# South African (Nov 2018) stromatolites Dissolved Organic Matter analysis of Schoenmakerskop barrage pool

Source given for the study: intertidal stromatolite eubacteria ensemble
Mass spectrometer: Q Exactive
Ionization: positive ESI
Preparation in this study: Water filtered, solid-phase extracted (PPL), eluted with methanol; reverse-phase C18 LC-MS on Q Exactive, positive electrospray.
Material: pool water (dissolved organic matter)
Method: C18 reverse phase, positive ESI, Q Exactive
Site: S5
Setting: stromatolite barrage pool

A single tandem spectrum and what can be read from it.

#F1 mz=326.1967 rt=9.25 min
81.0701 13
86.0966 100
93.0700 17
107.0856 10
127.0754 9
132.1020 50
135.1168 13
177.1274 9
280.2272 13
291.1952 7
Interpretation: Best ion formula, uncertain: C17H28NO5+.
Fragment ions: 81.0701 C6H9+ | 86.0966 C5H12N+ | 93.0700 C7H9+ | 107.0856 C8H11+ | 127.0754 C7H11O2+ | 132.1020 C6H14NO2+ | 135.1168 C10H15+ | 177.1274 C12H17O+
